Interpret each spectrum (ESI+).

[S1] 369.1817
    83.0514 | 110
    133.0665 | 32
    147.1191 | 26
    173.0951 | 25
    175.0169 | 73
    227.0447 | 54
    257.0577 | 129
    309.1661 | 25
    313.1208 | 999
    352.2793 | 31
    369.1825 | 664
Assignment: Tentative composition C21H25N2O4+. This scan alone may not settle the call. (p = 0.70). RT = 0.8 min

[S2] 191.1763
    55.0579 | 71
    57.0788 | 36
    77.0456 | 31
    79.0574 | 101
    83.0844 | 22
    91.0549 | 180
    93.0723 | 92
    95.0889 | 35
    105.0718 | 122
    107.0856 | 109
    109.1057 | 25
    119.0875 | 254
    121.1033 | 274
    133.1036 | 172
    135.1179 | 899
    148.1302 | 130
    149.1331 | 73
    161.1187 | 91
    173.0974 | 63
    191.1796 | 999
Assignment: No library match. No formula scored well. RT = 0.8 min

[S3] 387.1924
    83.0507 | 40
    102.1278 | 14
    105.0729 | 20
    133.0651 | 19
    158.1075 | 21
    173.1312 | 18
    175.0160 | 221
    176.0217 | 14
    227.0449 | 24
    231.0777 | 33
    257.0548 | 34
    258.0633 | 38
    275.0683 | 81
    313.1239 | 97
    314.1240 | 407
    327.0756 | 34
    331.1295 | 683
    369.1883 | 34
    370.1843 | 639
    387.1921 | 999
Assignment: Tentative composition C21H27N2O5+. This scan alone may not settle the call. RT = 0.8 min

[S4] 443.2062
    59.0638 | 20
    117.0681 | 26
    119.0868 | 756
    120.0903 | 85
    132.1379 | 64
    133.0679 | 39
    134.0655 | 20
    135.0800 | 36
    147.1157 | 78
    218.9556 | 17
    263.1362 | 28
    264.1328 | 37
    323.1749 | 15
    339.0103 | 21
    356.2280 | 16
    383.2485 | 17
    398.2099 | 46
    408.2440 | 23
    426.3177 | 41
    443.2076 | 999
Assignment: Tentative composition C25H31O7+. This ion alone may not settle the call. RT = 0.8 min

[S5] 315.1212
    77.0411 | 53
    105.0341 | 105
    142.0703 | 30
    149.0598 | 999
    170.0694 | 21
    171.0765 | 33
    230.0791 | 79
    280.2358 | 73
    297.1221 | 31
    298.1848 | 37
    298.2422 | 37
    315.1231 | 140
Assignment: [M+H]+ of C18H18O5, probably Diethylene glycol dibenzoate, O=C(OCCOCCOC(=O)c1ccccc1)c1ccccc1. This scan alone may not settle the call. (p = 0.76). RT = 0.7 min.
Chance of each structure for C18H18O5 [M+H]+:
Diethylene glycol dibenzoate, O=C(OCCOCCOC(=O)c1ccccc1)c1ccccc1: 0.76
none of these: 0.24

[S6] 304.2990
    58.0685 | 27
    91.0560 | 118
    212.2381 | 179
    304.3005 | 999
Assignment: Ion formula C21H38N+; adduct and structure open. Likely class: Benzene and substituted derivatives. This scan alone may not settle the call. (p = 0.98). RT = 0.8 min

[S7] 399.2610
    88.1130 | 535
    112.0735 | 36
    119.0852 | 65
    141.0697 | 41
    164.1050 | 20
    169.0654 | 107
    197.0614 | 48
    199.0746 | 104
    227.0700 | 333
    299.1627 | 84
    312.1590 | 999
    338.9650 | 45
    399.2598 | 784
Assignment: Tentative composition C19H35N4O5+. The call may need more than this one scan. RT = 0.8 min

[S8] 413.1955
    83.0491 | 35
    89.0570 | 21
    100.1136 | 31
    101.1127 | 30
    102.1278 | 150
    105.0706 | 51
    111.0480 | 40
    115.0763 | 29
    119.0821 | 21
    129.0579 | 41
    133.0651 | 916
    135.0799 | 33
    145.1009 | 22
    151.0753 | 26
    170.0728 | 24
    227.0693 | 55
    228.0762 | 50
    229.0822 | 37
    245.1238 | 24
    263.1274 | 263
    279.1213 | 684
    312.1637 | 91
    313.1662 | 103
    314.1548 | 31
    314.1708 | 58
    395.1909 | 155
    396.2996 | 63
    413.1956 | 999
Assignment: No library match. No formula scored well. By mass alone: 105.0706 C8H9+, 102.1278 C6H16N+. RT = 0.8 min

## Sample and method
Organism or sample type: Homo sapiens
Sample: material: plasma; clinical group: scleroderma with PAH; method: reversed-phase LC-MS, positive mode, QTOF; treatment: peak exercise
Dataset: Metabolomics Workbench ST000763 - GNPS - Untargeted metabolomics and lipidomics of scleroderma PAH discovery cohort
